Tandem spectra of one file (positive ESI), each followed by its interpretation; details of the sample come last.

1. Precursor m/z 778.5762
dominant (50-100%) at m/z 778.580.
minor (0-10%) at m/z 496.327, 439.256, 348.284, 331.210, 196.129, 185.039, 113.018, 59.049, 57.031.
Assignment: A weak lead: HexCer 37:2;O3, C43H81NO9, [M+Na]+. Estimated probability 0.51. RT = 5.2 min.
Annotated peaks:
59.049 C3H7O+
196.129 C9H19NNaO2+
348.284 C20H39NNaO2+
778.580 C43H81NNaO9+ precursor

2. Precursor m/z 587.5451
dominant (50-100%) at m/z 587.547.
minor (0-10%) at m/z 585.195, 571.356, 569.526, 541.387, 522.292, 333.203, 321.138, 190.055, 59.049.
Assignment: Fragments with one fitting formula: 59.049 C3H7O+. RT = 5.3 min

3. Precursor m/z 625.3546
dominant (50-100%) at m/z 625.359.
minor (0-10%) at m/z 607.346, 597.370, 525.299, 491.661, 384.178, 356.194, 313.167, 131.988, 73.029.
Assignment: Precursor loses H2O to 607.346. Fragments with one fitting formula: 73.029 C3H5O2+. RT = 5.3 min

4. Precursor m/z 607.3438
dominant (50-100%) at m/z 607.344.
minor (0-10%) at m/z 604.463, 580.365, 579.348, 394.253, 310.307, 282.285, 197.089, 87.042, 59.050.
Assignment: Precursor loses CO to 579.348. Fragments with one fitting formula: 87.042 C4H7O2+, 59.050 C3H7O+. RT = 5.2 min

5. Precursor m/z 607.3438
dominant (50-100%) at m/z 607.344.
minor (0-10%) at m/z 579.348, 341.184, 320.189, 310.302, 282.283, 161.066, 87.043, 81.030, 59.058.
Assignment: Precursor loses CO to 579.348. Fragments with one fitting formula: 87.043 C4H7O2+, 59.058 C2H7N2+. RT = 5.2 min

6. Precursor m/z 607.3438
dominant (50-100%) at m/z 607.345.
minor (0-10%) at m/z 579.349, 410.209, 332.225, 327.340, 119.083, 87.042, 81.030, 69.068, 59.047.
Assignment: Precursor loses CO to 579.349. Fragments with one fitting formula: 69.068 C5H9+, 59.047 C3H7O+. RT = 5.3 min

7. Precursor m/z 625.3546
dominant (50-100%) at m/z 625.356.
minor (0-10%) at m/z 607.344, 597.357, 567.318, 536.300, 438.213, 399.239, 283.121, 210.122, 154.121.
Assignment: Precursor loses H2O to 607.344, CO to 597.357. RT = 5.2 min

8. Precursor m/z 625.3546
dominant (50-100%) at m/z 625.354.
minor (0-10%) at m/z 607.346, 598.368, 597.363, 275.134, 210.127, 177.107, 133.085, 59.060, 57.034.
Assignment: Precursor loses H2O to 607.346, CO to 597.363. Fragments with one fitting formula: 59.060 C2H7N2+, 57.034 C3H5O+. RT = 5.3 min

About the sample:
Listed for the study as a whole: Scopulariopsis sp, Beauveria sp.
Acquired on: 6545 Quadrupole Time-of-Flight
Sample metadata: extract: ethyl acetate; strain: CMB-F333; material: fungal culture extract
Data set: FISH LIBRARY Lipodepsipeptides
